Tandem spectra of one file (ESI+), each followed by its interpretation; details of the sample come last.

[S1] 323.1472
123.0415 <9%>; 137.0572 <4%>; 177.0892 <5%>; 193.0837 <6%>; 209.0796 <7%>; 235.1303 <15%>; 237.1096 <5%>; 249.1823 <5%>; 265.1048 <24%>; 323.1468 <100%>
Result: C15H24NaO6+; most likely C15H24O6 as [M+Na]+. No structure assigned. (p = 0.86). RT 8.5 min.
Peak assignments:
- m/z 323.1468 precursor
- m/z 265.1048 C12H18NaO5+
- m/z 237.1096 C11H18NaO4+
- m/z 235.1303 C12H20NaO3+
- m/z 209.0796 C9H14NaO4+
- m/z 193.0837 C9H14NaO3+
- m/z 177.0892 C9H14NaO2+
- m/z 137.0572 C6H10NaO2+
- m/z 123.0415 C5H8NaO2+

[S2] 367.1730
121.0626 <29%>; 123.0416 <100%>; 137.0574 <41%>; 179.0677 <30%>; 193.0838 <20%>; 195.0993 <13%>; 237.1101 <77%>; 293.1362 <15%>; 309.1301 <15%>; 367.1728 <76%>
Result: C17H28NaO7+; most likely C17H28O7 as [M+Na]+. No structure assigned. (p = 0.83). RT 8.6 min.
Peak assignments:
- m/z 367.1728 precursor
- m/z 309.1301 C14H22NaO6+
- m/z 293.1362 C14H22NaO5+
- m/z 237.1101 C11H18NaO4+
- m/z 195.0993 C9H16NaO3+
- m/z 193.0838 C9H14NaO3+
- m/z 179.0677 C8H12NaO3+
- m/z 137.0574 C6H10NaO2+
- m/z 123.0416 C5H8NaO2+
- m/z 121.0626 C6H10NaO+

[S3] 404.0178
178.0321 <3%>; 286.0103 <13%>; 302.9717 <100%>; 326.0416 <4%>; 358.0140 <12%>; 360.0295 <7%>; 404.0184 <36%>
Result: C17H14N3O3S3+; most likely C17H13N3O3S3 as [M+H]+. No structure assigned. (p = 0.76). RT 8.5 min.
Candidates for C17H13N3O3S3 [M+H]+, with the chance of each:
- CC1(C(=O)O)CSC(c2csc(-c3csc(-c4ccccc4O)n3)n2)=N1 (in silico) (15%)
- something else (85%)
Peak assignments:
- m/z 404.0184 precursor
- m/z 360.0295 C16H14N3OS3+
- m/z 358.0140 C16H12N3OS3+
- m/z 326.0416 C16H12N3OS2+
- m/z 302.9717 C13H7N2OS3+
- m/z 286.0103 C13H8N3OS2+

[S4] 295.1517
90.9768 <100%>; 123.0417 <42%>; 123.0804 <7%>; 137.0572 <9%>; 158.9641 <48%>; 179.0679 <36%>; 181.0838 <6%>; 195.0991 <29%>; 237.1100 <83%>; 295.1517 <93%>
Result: Best ion formula, uncertain: C14H24NaO5+. (p = 0.58). RT 8.5 min.
Peak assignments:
- m/z 295.1517 precursor
- m/z 237.1100 C11H18NaO4+
- m/z 195.0991 C9H16NaO3+
- m/z 181.0838 C8H14NaO3+
- m/z 179.0679 C8H12NaO3+
- m/z 137.0572 C6H10NaO2+
- m/z 123.0804 C8H11O+
- m/z 123.0417 C5H8NaO2+

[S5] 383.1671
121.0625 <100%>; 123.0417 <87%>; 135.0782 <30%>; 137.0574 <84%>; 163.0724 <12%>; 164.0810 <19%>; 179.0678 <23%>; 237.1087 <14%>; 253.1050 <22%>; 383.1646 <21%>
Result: C17H28NaO8+; most likely C17H28O8 as [M+Na]+. No structure assigned. (p = 0.82). RT 8.4 min.
Peak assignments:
- m/z 383.1646 precursor
- m/z 253.1050 C11H18NaO5+
- m/z 237.1087 C11H18NaO4+
- m/z 179.0678 C8H12NaO3+
- m/z 163.0724 C8H12NaO2+
- m/z 137.0574 C6H10NaO2+
- m/z 135.0782 C7H12NaO+
- m/z 123.0417 C5H8NaO2+
- m/z 121.0625 C6H10NaO+

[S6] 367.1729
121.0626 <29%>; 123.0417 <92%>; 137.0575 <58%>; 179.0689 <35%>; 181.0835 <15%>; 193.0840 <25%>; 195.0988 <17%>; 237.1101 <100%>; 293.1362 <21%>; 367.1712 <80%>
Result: C17H28NaO7+; most likely C17H28O7 as [M+Na]+. No structure assigned. (p = 0.83). RT 8.4 min.
Peak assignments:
- m/z 367.1712 precursor
- m/z 293.1362 C14H22NaO5+
- m/z 237.1101 C11H18NaO4+
- m/z 195.0988 C9H16NaO3+
- m/z 193.0840 C9H14NaO3+
- m/z 181.0835 C8H14NaO3+
- m/z 179.0689 C8H12NaO3+
- m/z 137.0575 C6H10NaO2+
- m/z 123.0417 C5H8NaO2+
- m/z 121.0626 C6H10NaO+

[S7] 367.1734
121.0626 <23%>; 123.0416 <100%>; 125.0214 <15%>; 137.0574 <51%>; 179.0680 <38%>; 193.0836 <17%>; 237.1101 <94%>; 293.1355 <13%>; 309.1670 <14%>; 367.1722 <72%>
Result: C17H28NaO7+; most likely C17H28O7 as [M+Na]+. No structure assigned. (p = 0.83). RT 8.5 min.
Peak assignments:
- m/z 367.1722 precursor
- m/z 309.1670 C15H26NaO5+
- m/z 293.1355 C14H22NaO5+
- m/z 237.1101 C11H18NaO4+
- m/z 193.0836 C9H14NaO3+
- m/z 179.0680 C8H12NaO3+
- m/z 137.0574 C6H10NaO2+
- m/z 125.0214 C4H6NaO3+
- m/z 123.0416 C5H8NaO2+
- m/z 121.0626 C6H10NaO+

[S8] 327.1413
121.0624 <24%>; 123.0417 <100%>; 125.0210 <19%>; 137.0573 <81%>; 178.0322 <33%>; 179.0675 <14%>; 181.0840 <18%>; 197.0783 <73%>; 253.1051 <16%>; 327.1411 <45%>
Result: C14H24NaO7+; most likely C14H24O7 as [M+Na]+. No structure assigned. (p = 0.85). RT 8.4 min.
Peak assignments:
- m/z 327.1411 precursor
- m/z 253.1051 C11H18NaO5+
- m/z 197.0783 C8H14NaO4+
- m/z 181.0840 C8H14NaO3+
- m/z 179.0675 C8H12NaO3+
- m/z 137.0573 C6H10NaO2+
- m/z 125.0210 C4H6NaO3+
- m/z 123.0417 C5H8NaO2+
- m/z 121.0624 C6H10NaO+

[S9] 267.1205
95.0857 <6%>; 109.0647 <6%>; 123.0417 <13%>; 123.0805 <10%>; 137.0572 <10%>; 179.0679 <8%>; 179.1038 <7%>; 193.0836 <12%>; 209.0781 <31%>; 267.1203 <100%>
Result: Best ion formula, uncertain: C12H20NaO5+. (p = 0.71). RT 8.6 min.
Peak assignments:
- m/z 267.1203 precursor
- m/z 209.0781 C9H14NaO4+
- m/z 193.0836 C9H14NaO3+
- m/z 179.1038 C9H16NaO2+
- m/z 179.0679 C8H12NaO3+
- m/z 137.0572 C6H10NaO2+
- m/z 123.0805 C8H11O+
- m/z 123.0417 C5H8NaO2+
- m/z 109.0647 C7H9O+
- m/z 95.0857 C7H11+

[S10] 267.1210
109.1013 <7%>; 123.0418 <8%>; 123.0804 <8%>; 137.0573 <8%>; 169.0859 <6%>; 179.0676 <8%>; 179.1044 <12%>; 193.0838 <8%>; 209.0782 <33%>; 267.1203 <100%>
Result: C12H20NaO5+; most likely C12H20O5 as [M+Na]+. No structure assigned. This scan alone may not settle the call. (p = 0.79). RT 8.5 min.
Peak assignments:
- m/z 267.1203 precursor
- m/z 209.0782 C9H14NaO4+
- m/z 193.0838 C9H14NaO3+
- m/z 179.1044 C9H16NaO2+
- m/z 179.0676 C8H12NaO3+
- m/z 169.0859 C9H13O3+
- m/z 137.0573 C6H10NaO2+
- m/z 123.0804 C8H11O+
- m/z 123.0418 C5H8NaO2+
- m/z 109.1013 C8H13+

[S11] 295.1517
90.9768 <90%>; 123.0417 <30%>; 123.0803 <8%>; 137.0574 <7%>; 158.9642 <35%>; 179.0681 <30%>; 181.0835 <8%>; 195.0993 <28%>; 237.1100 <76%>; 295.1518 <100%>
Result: Best ion formula, uncertain: C14H24NaO5+. (p = 0.58). RT 8.6 min.
Peak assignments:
- m/z 295.1518 precursor
- m/z 237.1100 C11H18NaO4+
- m/z 195.0993 C9H16NaO3+
- m/z 181.0835 C8H14NaO3+
- m/z 179.0681 C8H12NaO3+
- m/z 137.0574 C6H10NaO2+
- m/z 123.0803 C8H11O+
- m/z 123.0417 C5H8NaO2+

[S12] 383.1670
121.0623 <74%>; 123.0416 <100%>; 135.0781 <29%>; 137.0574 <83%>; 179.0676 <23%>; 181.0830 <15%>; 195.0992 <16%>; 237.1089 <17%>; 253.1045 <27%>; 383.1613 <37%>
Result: C17H28NaO8+; most likely C17H28O8 as [M+Na]+. No structure assigned. (p = 0.83). RT 8.6 min.
Peak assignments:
- m/z 253.1045 C11H18NaO5+
- m/z 237.1089 C11H18NaO4+
- m/z 195.0992 C9H16NaO3+
- m/z 181.0830 C8H14NaO3+
- m/z 179.0676 C8H12NaO3+
- m/z 137.0574 C6H10NaO2+
- m/z 135.0781 C7H12NaO+
- m/z 123.0416 C5H8NaO2+
- m/z 121.0623 C6H10NaO+

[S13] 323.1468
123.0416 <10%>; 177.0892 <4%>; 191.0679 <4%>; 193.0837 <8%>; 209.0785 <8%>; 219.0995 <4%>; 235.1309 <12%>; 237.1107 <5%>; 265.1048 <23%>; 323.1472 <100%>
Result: C15H24NaO6+; most likely C15H24O6 as [M+Na]+. No structure assigned. (p = 0.87). RT 8.4 min.
Peak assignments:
- m/z 323.1472 precursor
- m/z 265.1048 C12H18NaO5+
- m/z 237.1107 C11H18NaO4+
- m/z 235.1309 C12H20NaO3+
- m/z 219.0995 C11H16NaO3+
- m/z 209.0785 C9H14NaO4+
- m/z 193.0837 C9H14NaO3+
- m/z 191.0679 C9H12NaO3+
- m/z 177.0892 C9H14NaO2+
- m/z 123.0416 C5H8NaO2+

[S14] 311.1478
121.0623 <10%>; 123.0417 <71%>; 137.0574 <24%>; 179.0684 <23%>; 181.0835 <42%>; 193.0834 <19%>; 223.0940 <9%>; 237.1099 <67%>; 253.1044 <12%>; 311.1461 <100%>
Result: C14H24NaO6+; most likely C14H24O6 as [M+Na]+. No structure assigned. (p = 0.86). RT 8.5 min.
Peak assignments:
- m/z 311.1461 precursor
- m/z 253.1044 C11H18NaO5+
- m/z 237.1099 C11H18NaO4+
- m/z 223.0940 C10H16NaO4+
- m/z 193.0834 C9H14NaO3+
- m/z 181.0835 C8H14NaO3+
- m/z 179.0684 C8H12NaO3+
- m/z 137.0574 C6H10NaO2+
- m/z 123.0417 C5H8NaO2+
- m/z 121.0623 C6H10NaO+

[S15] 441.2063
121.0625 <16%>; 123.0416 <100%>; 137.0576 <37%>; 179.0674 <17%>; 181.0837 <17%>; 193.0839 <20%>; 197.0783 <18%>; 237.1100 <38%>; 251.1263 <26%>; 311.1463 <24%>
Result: Reads as magnesium adduct ion (MgC17H34N2O8Na+). (p = 0.56). RT 8.7 min.

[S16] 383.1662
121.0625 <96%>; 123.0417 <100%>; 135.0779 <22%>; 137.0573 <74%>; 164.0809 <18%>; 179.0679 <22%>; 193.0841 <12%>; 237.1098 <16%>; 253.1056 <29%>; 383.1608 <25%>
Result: C17H28NaO8+; most likely C17H28O8 as [M+Na]+. No structure assigned. (p = 0.82). RT 8.5 min.
Peak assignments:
- m/z 253.1056 C11H18NaO5+
- m/z 237.1098 C11H18NaO4+
- m/z 193.0841 C9H14NaO3+
- m/z 179.0679 C8H12NaO3+
- m/z 137.0573 C6H10NaO2+
- m/z 135.0779 C7H12NaO+
- m/z 123.0417 C5H8NaO2+
- m/z 121.0625 C6H10NaO+

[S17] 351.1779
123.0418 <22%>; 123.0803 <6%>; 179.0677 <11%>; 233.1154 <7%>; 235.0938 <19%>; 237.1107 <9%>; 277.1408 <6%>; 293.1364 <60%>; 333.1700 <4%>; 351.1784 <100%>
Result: C17H28NaO6+; most likely C17H28O6 as [M+Na]+. No structure assigned. (p = 0.85). RT 8.6 min.
Peak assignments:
- m/z 351.1784 precursor
- m/z 293.1364 C14H22NaO5+
- m/z 277.1408 C14H22NaO4+
- m/z 237.1107 C11H18NaO4+
- m/z 235.0938 C11H16NaO4+
- m/z 233.1154 C12H18NaO3+
- m/z 179.0677 C8H12NaO3+
- m/z 123.0803 C8H11O+
- m/z 123.0418 C5H8NaO2+

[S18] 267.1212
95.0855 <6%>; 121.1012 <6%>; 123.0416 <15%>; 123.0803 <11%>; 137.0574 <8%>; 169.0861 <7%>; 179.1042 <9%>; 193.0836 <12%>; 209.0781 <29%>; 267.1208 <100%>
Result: C12H20NaO5+; most likely C12H20O5 as [M+Na]+. No structure assigned. (p = 0.84). RT 8.4 min.
Peak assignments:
- m/z 267.1208 precursor
- m/z 209.0781 C9H14NaO4+
- m/z 193.0836 C9H14NaO3+
- m/z 179.1042 C9H16NaO2+
- m/z 169.0861 C9H13O3+
- m/z 137.0574 C6H10NaO2+
- m/z 123.0803 C8H11O+
- m/z 123.0416 C5H8NaO2+
- m/z 121.1012 C9H13+
- m/z 95.0855 C7H11+

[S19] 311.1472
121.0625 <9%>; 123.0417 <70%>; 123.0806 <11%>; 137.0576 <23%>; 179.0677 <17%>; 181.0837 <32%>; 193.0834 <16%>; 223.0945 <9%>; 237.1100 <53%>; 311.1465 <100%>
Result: C14H24NaO6+; most likely C14H24O6 as [M+Na]+. No structure assigned. (p = 0.86). RT 8.4 min.
Peak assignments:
- m/z 311.1465 precursor
- m/z 237.1100 C11H18NaO4+
- m/z 223.0945 C10H16NaO4+
- m/z 193.0834 C9H14NaO3+
- m/z 181.0837 C8H14NaO3+
- m/z 179.0677 C8H12NaO3+
- m/z 137.0576 C6H10NaO2+
- m/z 123.0806 C8H11O+
- m/z 123.0417 C5H8NaO2+
- m/z 121.0625 C6H10NaO+

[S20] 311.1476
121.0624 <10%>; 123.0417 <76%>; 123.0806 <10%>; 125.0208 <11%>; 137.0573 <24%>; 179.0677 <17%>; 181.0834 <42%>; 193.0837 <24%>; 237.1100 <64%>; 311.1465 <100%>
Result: C14H24NaO6+; most likely C14H24O6 as [M+Na]+. No structure assigned. (p = 0.87). RT 8.6 min.
Peak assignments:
- m/z 311.1465 precursor
- m/z 237.1100 C11H18NaO4+
- m/z 193.0837 C9H14NaO3+
- m/z 181.0834 C8H14NaO3+
- m/z 179.0677 C8H12NaO3+
- m/z 137.0573 C6H10NaO2+
- m/z 125.0208 C4H6NaO3+
- m/z 123.0806 C8H11O+
- m/z 123.0417 C5H8NaO2+
- m/z 121.0624 C6H10NaO+

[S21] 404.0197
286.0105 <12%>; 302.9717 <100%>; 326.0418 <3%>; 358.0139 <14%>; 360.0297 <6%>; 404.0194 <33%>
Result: C17H14N3O3S3+; most likely C17H13N3O3S3 as [M+H]+. No structure assigned. (p = 0.76). RT 8.4 min.
Candidates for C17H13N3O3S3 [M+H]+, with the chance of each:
- CC1(C(=O)O)CSC(c2csc(-c3csc(-c4ccccc4O)n3)n2)=N1 (in silico) (15%)
- something else (85%)
Peak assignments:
- m/z 404.0194 precursor
- m/z 360.0297 C16H14N3OS3+
- m/z 358.0139 C16H12N3OS3+
- m/z 302.9717 C13H7N2OS3+
- m/z 286.0105 C13H8N3OS2+

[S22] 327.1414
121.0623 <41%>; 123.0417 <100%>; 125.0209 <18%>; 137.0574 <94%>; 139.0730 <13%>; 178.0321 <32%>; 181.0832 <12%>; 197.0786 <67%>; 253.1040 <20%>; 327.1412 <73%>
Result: C14H24NaO7+; most likely C14H24O7 as [M+Na]+. No structure assigned. (p = 0.86). RT 8.6 min.
Peak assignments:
- m/z 327.1412 precursor
- m/z 253.1040 C11H18NaO5+
- m/z 197.0786 C8H14NaO4+
- m/z 181.0832 C8H14NaO3+
- m/z 139.0730 C6H12NaO2+
- m/z 137.0574 C6H10NaO2+
- m/z 125.0209 C4H6NaO3+
- m/z 123.0417 C5H8NaO2+
- m/z 121.0623 C6H10NaO+

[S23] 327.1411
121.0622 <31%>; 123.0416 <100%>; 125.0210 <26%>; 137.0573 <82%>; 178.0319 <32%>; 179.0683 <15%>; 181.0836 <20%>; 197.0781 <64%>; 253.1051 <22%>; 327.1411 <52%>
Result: C14H24NaO7+; most likely C14H24O7 as [M+Na]+. No structure assigned. (p = 0.85). RT 8.5 min.
Peak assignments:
- m/z 327.1411 precursor
- m/z 253.1051 C11H18NaO5+
- m/z 197.0781 C8H14NaO4+
- m/z 181.0836 C8H14NaO3+
- m/z 179.0683 C8H12NaO3+
- m/z 137.0573 C6H10NaO2+
- m/z 125.0210 C4H6NaO3+
- m/z 123.0416 C5H8NaO2+
- m/z 121.0622 C6H10NaO+

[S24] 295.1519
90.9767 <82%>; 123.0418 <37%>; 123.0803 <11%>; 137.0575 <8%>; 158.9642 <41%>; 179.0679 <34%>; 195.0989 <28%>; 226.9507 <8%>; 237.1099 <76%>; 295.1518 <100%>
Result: Best ion formula, uncertain: C14H24NaO5+. (p = 0.58). RT 8.4 min.
Peak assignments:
- m/z 295.1518 precursor
- m/z 237.1099 C11H18NaO4+
- m/z 195.0989 C9H16NaO3+
- m/z 179.0679 C8H12NaO3+
- m/z 137.0575 C6H10NaO2+
- m/z 123.0803 C8H11O+
- m/z 123.0418 C5H8NaO2+

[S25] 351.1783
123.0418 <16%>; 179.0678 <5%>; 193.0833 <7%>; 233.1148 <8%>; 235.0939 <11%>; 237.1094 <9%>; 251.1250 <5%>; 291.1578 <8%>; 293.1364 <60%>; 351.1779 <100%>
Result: C17H28NaO6+; most likely C17H28O6 as [M+Na]+. No structure assigned. (p = 0.85). RT 8.5 min.
Peak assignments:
- m/z 351.1779 precursor
- m/z 293.1364 C14H22NaO5+
- m/z 291.1578 C15H24NaO4+
- m/z 251.1250 C12H20NaO4+
- m/z 237.1094 C11H18NaO4+
- m/z 235.0939 C11H16NaO4+
- m/z 233.1148 C12H18NaO3+
- m/z 193.0833 C9H14NaO3+
- m/z 179.0678 C8H12NaO3+
- m/z 123.0418 C5H8NaO2+

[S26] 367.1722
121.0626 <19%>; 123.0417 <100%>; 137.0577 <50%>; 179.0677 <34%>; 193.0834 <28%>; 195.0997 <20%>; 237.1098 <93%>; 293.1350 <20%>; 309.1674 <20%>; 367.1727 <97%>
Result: C17H28NaO7+; most likely C17H28O7 as [M+Na]+. No structure assigned. (p = 0.83). RT 8.7 min.
Peak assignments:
- m/z 367.1727 precursor
- m/z 309.1674 C15H26NaO5+
- m/z 293.1350 C14H22NaO5+
- m/z 237.1098 C11H18NaO4+
- m/z 195.0997 C9H16NaO3+
- m/z 193.0834 C9H14NaO3+
- m/z 179.0677 C8H12NaO3+
- m/z 137.0577 C6H10NaO2+
- m/z 123.0417 C5H8NaO2+
- m/z 121.0626 C6H10NaO+

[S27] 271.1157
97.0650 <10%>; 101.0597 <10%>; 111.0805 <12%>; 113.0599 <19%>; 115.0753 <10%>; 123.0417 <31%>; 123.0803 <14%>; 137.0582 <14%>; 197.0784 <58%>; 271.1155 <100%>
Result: C11H20NaO6+; most likely C11H20O6 as [M+Na]+. No structure assigned. (p = 0.83). RT 8.5 min.
Peak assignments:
- m/z 271.1155 precursor
- m/z 197.0784 C8H14NaO4+
- m/z 137.0582 C6H10NaO2+
- m/z 123.0803 C8H11O+
- m/z 123.0417 C5H8NaO2+
- m/z 115.0753 C6H11O2+
- m/z 113.0599 C6H9O2+
- m/z 111.0805 C7H11O+
- m/z 101.0597 C5H9O2+
- m/z 97.0650 C6H9O+

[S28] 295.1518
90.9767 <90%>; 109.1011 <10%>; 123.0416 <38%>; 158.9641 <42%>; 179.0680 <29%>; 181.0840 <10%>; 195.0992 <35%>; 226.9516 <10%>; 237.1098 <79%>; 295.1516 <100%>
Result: Best ion formula, uncertain: C14H24NaO5+. (p = 0.58). RT 8.7 min.
Peak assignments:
- m/z 295.1516 precursor
- m/z 237.1098 C11H18NaO4+
- m/z 195.0992 C9H16NaO3+
- m/z 181.0840 C8H14NaO3+
- m/z 179.0680 C8H12NaO3+
- m/z 123.0416 C5H8NaO2+
- m/z 109.1011 C8H13+

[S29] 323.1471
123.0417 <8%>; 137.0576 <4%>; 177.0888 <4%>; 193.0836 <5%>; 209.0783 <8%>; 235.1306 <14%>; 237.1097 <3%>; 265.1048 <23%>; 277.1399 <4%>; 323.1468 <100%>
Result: C15H24NaO6+; most likely C15H24O6 as [M+Na]+. No structure assigned. (p = 0.87). RT 8.7 min.
Peak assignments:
- m/z 323.1468 precursor
- m/z 277.1399 C14H22NaO4+
- m/z 265.1048 C12H18NaO5+
- m/z 237.1097 C11H18NaO4+
- m/z 235.1306 C12H20NaO3+
- m/z 209.0783 C9H14NaO4+
- m/z 193.0836 C9H14NaO3+
- m/z 177.0888 C9H14NaO2+
- m/z 137.0576 C6H10NaO2+
- m/z 123.0417 C5H8NaO2+

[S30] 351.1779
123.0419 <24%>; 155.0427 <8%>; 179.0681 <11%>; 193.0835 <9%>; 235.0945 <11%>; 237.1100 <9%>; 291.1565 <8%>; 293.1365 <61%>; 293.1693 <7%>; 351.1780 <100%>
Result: C17H28NaO6+; most likely C17H28O6 as [M+Na]+. No structure assigned. (p = 0.84). RT 8.4 min.
Peak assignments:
- m/z 351.1780 precursor
- m/z 293.1365 C14H22NaO5+
- m/z 291.1565 C15H24NaO4+
- m/z 237.1100 C11H18NaO4+
- m/z 235.0945 C11H16NaO4+
- m/z 193.0835 C9H14NaO3+
- m/z 179.0681 C8H12NaO3+
- m/z 123.0419 C5H8NaO2+

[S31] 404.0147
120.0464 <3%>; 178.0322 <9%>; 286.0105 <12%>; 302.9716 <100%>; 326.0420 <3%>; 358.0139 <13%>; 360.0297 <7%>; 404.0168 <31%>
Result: Formula: undetermined. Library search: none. RT 8.7 min.

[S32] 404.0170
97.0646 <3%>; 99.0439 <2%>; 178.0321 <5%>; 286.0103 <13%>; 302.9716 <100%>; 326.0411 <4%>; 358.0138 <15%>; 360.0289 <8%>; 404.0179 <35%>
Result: C17H14N3O3S3+; most likely C17H13N3O3S3 as [M+H]+. No structure assigned. (p = 0.75). RT 8.7 min.
Candidates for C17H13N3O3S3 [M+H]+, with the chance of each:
- CC1(C(=O)O)CSC(c2csc(-c3csc(-c4ccccc4O)n3)n2)=N1 (in silico) (15%)
- something else (85%)
Peak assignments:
- m/z 404.0179 precursor
- m/z 360.0289 C16H14N3OS3+
- m/z 358.0138 C16H12N3OS3+
- m/z 302.9716 C13H7N2OS3+
- m/z 286.0103 C13H8N3OS2+
- m/z 178.0321 C9H8NOS+

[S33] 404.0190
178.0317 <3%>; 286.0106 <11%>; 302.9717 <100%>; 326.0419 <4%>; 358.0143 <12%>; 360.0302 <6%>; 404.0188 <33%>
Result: C17H14N3O3S3+; most likely C17H13N3O3S3 as [M+H]+. No structure assigned. (p = 0.76). RT 8.6 min.
Candidates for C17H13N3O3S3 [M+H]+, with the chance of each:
- CC1(C(=O)O)CSC(c2csc(-c3csc(-c4ccccc4O)n3)n2)=N1 (in silico) (15%)
- something else (85%)
Peak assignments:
- m/z 404.0188 precursor
- m/z 360.0302 C16H14N3OS3+
- m/z 358.0143 C16H12N3OS3+
- m/z 326.0419 C16H12N3OS2+
- m/z 302.9717 C13H7N2OS3+
- m/z 286.0106 C13H8N3OS2+

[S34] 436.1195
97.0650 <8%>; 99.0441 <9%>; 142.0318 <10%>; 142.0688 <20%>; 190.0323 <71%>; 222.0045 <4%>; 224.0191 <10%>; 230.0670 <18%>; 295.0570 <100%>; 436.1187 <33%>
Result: C20H26N3O2S3+; most likely C20H25N3O2S3 as [M+H]+. No structure assigned. (p = 0.72). RT 8.4 min.
Candidates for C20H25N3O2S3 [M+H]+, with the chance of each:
- C=CC1(C)CSC(CC(O)C2CSC(C3CSC(c4ccccc4O)=N3)N2)=N1 (in silico) (13%)
- C=C1CSC(C(C)(C)C(O)C2CSC(C3CSC(c4ccccc4O)=N3)N2)=N1 (in silico) (5%)
- something else (82%)
Peak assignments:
- m/z 436.1187 precursor
- m/z 295.0570 C13H15N2O2S2+
- m/z 230.0670 C10H16NOS2+
- m/z 224.0191 C10H10NOS2+
- m/z 222.0045 C10H8NOS2+
- m/z 190.0323 C10H8NOS+
- m/z 142.0688 C7H12NS+
- m/z 142.0318 C6H8NOS+
- m/z 99.0441 C5H7O2+
- m/z 97.0650 C6H9O+

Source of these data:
Organism or sample type: Escherichia coli
MS platform: Q Exactive
Preparation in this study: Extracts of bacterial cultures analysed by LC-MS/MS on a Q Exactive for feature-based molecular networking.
Run details: strain: Nissle
Dataset: LC-MS viewer Example Data E. coli Nissel
Repository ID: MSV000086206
